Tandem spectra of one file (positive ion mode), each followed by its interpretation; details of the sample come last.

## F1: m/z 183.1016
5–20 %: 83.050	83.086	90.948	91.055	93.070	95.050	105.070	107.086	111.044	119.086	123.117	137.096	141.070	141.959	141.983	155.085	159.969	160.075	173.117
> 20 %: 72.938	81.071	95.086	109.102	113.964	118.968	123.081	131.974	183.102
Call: C10H15O3+; most likely C10H14O3 as [M+H]+. No structure assigned. Some main peaks are unassigned, so the spectrum may be mixed. Elutes at 611 s.

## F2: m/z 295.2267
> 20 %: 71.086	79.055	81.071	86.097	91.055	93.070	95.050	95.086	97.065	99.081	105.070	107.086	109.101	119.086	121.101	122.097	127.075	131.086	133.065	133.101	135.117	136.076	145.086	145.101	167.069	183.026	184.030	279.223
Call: Low-mass fragments fit 145.086 C7H13O3+, 135.117 C10H15+, 133.101 C10H13+, 127.075 C7H11O2+, 121.101 C9H13+, 119.086 C9H11+, 109.101 C8H13+, 107.086 C8H11+, 105.070 C8H9+, 99.081 C6H11O+, 97.065 C6H9O+, 95.086 C7H11+, 95.050 C6H7O+, 93.070 C7H9+, 91.055 C7H7+, 86.097 C5H12N+, 81.071 C6H9+. Often a marker: 91.055 (benzyl or tropylium), 86.097 (leucine or isoleucine immonium); isomers are possible. Elutes at 616 s.

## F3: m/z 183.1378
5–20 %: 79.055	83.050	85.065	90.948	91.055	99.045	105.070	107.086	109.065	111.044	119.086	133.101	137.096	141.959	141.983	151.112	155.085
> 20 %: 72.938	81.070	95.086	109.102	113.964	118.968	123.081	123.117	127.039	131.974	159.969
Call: C11H19O2+; most likely C11H18O2 as [M+H]+. No structure assigned. Some main peaks are unassigned, so the spectrum may be mixed. Elutes at 618 s.

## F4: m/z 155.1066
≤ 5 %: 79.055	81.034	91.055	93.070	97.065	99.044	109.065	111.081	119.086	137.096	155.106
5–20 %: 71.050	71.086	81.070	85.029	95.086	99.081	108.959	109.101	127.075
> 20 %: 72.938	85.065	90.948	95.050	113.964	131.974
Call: C9H15O2+; most likely C9H14O2 as [M+H]+. No structure assigned. Some main peaks are unassigned, so the spectrum may be mixed. Elutes at 597 s.

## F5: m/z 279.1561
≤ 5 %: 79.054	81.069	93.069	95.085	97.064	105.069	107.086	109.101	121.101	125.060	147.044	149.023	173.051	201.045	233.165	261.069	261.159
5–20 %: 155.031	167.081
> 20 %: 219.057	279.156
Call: Ion formula probably C14H24NaO4+. This scan alone may not settle the call. Elutes at 593 s.

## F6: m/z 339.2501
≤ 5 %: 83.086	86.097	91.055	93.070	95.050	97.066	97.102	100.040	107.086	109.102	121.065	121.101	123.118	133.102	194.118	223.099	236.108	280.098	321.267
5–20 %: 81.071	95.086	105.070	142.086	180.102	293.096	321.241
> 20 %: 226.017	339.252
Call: Mass differences fit H2O to 321.241. Low-mass fragments fit 133.102 C10H13+, 121.101 C9H13+, 121.065 C8H9O+, 109.102 C8H13+, 107.086 C8H11+, 105.070 C8H9+, 100.040 C4H6NO2+, 95.086 C7H11+, 95.050 C6H7O+, 93.070 C7H9+, 91.055 C7H7+, 86.097 C5H12N+. Often a marker: 91.055 (benzyl or tropylium); isomers are possible. Elutes at 610 s.

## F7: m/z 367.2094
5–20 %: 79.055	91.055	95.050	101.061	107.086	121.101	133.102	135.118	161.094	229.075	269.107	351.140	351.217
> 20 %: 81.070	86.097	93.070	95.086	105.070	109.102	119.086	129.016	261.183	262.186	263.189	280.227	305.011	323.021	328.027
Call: Low-mass fragments fit 121.101 C9H13+, 119.086 C9H11+, 109.102 C8H13+, 107.086 C8H11+, 105.070 C8H9+, 95.086 C7H11+, 93.070 C7H9+, 91.055 C7H7+, 86.097 C5H12N+, 81.070 C6H9+, 79.055 C6H7+. Often a marker: 91.055 (benzyl or tropylium), 86.097 (leucine or isoleucine immonium); isomers are possible. Elutes at 592 s.

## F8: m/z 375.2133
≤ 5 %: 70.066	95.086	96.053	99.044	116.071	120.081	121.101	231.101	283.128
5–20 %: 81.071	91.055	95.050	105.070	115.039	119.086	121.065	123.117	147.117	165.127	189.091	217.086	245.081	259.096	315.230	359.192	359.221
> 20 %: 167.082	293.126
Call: Low-mass fragments fit 167.082 C8H11N2O2+, 165.127 C11H17O+, 147.117 C11H15+, 123.117 C9H15+, 121.065 C8H9O+, 119.086 C9H11+, 115.039 C5H7O3+, 105.070 C8H9+, 95.050 C6H7O+, 91.055 C7H7+. Elutes at 595 s.

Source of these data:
MS platform: Q Exactive
Medium: modified YMS agar
Extract: ethyl acetate
Run type: medium control
Data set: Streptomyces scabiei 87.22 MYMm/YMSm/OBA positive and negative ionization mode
Keywords: plant pathogen Streptomyces scabiei
Repository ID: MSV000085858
